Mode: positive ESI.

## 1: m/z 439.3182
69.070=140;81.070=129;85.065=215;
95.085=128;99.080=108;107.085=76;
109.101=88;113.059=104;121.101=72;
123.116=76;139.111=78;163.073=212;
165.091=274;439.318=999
Ion formula probably C29H43O3+. This scan alone may not settle the call. tR 8.0 min.
Annotated peaks: 69.070 C5H9+; 81.070 C6H9+; 85.065 C5H9O+; 95.085 C7H11+; 99.080 C6H11O+; 107.085 C8H11+; 109.101 C8H13+; 113.059 C6H9O2+; 121.101 C9H13+; 123.116 C9H15+; 139.111 C9H15O+; 165.091 C10H13O2+; 439.318 C29H43O3+ (precursor)
Ranked candidates: 14% CC(C)=CCCC(C)=CCCC(C)=CCCC(C)(O)CCC12OC1(C)C(=O)C(C)=C(C)C2=O as [M+H-H2O]+; 6% CC(C)=CCCC(C)=CCCC(C)=CCCC(C)(O)CCC1=C(C)C(=O)C2(C)OC2(C)C1=O as [M+H-H2O]+; 5% CC(C)=CCCC(C)=CCCC(C)=CCCC1(C)CCc2c(C=O)c(O)c(C)c(C)c2O1 as [M+H]+; 75% not listed

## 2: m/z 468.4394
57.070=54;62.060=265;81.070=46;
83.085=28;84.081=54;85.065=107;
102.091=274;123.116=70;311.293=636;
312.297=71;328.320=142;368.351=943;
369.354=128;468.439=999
[M+H]+ of C29H57NO3; probably CCCCCCCCCCCCCCCCCC(=O)OCCN1C(C)(C)CC(O)CC1(C)C or a near isomer. Class: Fatty Acyls. tR 8.0 min.
Annotated peaks: 57.070 C4H9+; 62.060 C2H8NO+; 81.070 C6H9+; 84.081 C5H10N+; 85.065 C5H9O+; 102.091 C5H12NO+; 123.116 C9H15+; 311.293 C20H39O2+; 328.320 C20H42NO2+; 368.351 C23H46NO2+; 468.439 C29H58NO3+ (precursor)
Ranked candidates for C29H57NO3 [M+H]+: 71% CCCCCCCCCCCCCCCCCC(=O)OCCN1C(C)(C)CC(O)CC1(C)C; 29% not listed

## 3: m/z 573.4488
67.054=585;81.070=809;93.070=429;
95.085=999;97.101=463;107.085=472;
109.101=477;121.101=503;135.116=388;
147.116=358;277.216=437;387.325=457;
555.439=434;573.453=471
Ion formula C36H61O5+; adduct and structure open. This scan alone may not settle the call. tR 8.0 min.
Annotated peaks: 67.054 C5H7+; 81.070 C6H9+; 93.070 C7H9+; 95.085 C7H11+; 97.101 C7H13+; 107.085 C8H11+; 109.101 C8H13+; 121.101 C9H13+; 135.116 C10H15+; 147.116 C11H15+; 277.216 C18H29O2+; 387.325 C26H43O2+; 555.439 C36H59O4+ (H2O lost); 573.453 C36H61O5+ (precursor)

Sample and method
Organism: Alternaria
Mass spectrometer: Q Exactive
Sample: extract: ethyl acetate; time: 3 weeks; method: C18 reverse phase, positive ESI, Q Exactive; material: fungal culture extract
Dataset: Chemical and Genetic Fungal Diversity
